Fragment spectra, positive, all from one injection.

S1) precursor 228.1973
	moz:81.036 | h:140
	moz:81.070 | h:493 | ion:C6H9+
	moz:82.073 | h:66
	moz:84.960 | h:95
	moz:85.065 | h:179 | ion:C5H9O+
	moz:93.072 | h:121
	moz:95.085 | h:999 | ion:C7H11+
	moz:96.086 | h:105
	moz:99.088 | h:55
	moz:105.068 | h:124
	moz:109.098 | h:422
	moz:112.083 | h:53
	moz:128.950 | h:145
	moz:133.102 | h:132 | ion:C10H13+ loss of C3H13NO2
	moz:141.090 | h:87
	moz:145.070 | h:129
	moz:151.110 | h:100
	moz:172.959 | h:150
	moz:176.972 | h:100
	moz:181.096 | h:95
	moz:184.994 | h:87
	moz:193.984 | h:63
Annotation?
Ion formula C13H26NO2+; adduct and structure open. A better scan would help confirm this. Eluted at 275 s.

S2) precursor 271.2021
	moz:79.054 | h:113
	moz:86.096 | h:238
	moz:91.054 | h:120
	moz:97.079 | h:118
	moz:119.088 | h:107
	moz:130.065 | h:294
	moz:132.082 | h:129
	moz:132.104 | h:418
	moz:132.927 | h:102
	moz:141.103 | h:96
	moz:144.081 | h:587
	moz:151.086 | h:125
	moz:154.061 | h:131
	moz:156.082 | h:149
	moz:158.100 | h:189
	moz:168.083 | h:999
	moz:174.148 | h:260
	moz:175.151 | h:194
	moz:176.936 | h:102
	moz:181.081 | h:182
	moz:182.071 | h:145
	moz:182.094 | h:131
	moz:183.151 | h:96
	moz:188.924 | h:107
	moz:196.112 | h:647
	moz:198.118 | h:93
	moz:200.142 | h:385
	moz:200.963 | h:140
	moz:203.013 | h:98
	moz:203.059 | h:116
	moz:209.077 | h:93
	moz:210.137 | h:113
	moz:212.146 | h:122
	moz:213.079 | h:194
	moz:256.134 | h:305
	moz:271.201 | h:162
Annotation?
By mass alone: 141.103 C7H13N2O+, 91.054 C7H7+, 86.096 C5H12N+, 79.054 C6H7+. Possible markers: 86.096 (leucine or isoleucine immonium). Formula: undetermined. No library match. Eluted at 175 s.

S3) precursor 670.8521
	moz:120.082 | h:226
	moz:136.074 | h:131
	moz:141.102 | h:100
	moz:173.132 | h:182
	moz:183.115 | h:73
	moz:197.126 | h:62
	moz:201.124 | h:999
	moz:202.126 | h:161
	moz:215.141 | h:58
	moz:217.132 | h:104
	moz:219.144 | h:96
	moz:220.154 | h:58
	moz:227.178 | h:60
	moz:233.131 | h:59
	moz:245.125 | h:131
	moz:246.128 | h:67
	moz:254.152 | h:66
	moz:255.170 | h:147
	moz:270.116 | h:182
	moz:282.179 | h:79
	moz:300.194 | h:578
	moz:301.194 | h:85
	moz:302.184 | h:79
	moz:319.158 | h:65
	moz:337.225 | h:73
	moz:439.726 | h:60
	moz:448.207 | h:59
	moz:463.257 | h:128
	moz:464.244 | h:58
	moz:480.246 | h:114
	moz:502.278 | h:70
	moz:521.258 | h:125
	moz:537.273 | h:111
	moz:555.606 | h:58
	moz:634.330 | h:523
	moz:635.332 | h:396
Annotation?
By mass alone: 173.132 C13H17+, 120.082 C8H10N+. Possible markers: 120.082 (phenylalanine immonium). Formula: undetermined. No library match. Eluted at 164 s.

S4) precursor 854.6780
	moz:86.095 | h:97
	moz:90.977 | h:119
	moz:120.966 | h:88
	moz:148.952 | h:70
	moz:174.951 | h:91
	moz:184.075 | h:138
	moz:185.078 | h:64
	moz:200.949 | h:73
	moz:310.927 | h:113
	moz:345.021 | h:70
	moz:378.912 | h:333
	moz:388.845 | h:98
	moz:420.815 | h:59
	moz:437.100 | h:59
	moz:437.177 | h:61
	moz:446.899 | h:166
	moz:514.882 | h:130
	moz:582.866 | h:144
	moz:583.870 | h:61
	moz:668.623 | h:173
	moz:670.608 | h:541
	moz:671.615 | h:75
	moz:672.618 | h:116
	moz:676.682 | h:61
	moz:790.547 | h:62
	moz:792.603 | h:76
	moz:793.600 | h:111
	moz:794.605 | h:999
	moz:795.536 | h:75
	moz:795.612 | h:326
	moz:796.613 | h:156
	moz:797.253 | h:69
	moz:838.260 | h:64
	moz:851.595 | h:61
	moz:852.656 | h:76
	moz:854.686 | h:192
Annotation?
Tentatively the lipid SM 42:1;O3 (C47H95N2O7P, [M+Na]+). What was isolated is the M+1 isotope of that ion. Eluted at 412 s.

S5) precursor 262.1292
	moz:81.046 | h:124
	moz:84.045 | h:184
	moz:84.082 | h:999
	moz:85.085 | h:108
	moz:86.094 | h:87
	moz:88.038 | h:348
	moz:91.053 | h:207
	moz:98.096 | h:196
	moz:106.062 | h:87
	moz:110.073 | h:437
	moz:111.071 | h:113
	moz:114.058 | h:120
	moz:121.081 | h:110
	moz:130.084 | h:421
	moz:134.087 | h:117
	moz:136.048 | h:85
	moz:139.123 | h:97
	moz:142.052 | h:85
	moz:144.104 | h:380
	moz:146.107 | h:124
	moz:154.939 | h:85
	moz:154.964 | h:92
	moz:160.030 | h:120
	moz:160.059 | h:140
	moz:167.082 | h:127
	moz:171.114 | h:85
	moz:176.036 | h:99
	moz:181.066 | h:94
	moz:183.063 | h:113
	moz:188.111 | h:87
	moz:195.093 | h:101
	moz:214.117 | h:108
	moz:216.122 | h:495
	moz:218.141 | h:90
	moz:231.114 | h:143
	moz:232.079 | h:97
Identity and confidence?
Best ion formula, uncertain: C11H20NO6+. Eluted at 90 s.

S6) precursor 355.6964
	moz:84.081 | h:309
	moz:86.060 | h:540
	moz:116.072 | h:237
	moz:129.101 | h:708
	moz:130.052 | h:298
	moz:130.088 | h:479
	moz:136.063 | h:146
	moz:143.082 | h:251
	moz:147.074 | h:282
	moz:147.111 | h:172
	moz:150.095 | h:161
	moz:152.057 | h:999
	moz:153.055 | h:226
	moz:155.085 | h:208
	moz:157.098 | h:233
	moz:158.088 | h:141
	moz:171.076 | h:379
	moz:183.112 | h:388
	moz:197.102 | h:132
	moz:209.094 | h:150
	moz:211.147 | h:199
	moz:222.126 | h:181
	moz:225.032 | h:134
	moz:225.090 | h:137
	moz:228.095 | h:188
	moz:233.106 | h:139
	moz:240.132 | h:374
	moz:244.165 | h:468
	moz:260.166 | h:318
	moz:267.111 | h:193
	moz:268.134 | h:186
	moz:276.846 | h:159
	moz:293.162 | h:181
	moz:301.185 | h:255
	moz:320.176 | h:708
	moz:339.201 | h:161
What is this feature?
By mass alone: 155.085 C12H11+, 116.072 C5H10NO2+, 86.060 C4H8NO+, 84.081 C5H10N+. Possible markers: 84.081 (lysine or pipecolate immonium). Formula: undetermined. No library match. Eluted at 62 s.

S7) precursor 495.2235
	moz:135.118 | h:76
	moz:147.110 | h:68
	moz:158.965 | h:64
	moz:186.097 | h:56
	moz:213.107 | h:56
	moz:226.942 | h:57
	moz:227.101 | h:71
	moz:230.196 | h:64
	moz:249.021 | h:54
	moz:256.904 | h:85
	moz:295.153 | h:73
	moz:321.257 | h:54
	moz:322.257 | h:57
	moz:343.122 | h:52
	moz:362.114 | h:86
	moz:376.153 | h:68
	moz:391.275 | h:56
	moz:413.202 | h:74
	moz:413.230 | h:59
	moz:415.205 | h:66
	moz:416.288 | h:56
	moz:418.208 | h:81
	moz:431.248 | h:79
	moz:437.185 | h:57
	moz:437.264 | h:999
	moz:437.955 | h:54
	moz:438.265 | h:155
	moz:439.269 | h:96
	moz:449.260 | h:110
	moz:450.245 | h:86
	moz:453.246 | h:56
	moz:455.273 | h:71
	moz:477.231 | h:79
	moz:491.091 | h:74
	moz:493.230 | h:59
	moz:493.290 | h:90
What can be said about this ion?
By mass alone: 135.118 C10H15+. Formula: undetermined. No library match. Eluted at 361 s.

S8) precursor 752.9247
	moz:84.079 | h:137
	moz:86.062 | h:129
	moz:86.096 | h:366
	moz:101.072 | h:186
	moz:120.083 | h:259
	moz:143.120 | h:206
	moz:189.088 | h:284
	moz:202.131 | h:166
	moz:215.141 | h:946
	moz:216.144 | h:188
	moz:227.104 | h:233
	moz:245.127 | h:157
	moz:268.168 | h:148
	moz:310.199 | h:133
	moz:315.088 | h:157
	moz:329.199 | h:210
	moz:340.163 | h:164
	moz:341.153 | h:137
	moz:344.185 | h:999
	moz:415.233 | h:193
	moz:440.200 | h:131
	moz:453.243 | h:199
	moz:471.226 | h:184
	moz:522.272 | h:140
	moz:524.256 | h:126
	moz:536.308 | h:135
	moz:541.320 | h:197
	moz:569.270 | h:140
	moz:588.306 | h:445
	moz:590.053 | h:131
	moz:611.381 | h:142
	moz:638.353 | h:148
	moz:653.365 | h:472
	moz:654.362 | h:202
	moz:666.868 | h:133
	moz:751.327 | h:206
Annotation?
By mass alone: 101.072 C4H9N2O+, 86.096 C5H12N+. Possible markers: 86.096 (leucine or isoleucine immonium). Formula: undetermined. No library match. Eluted at 167 s.

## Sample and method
Source given for the study: multiple bacteria species
Mass spectrometer: maXis
Run details: method: polar C18 reverse phase, positive ESI, maXis Q-ToF; medium: fecal culture medium with bile salts; material: bacterial culture; strain: Propionibacterium sp. 5_U_42FAA; time: 72 h anaerobic incubation; extract: methanol
Project: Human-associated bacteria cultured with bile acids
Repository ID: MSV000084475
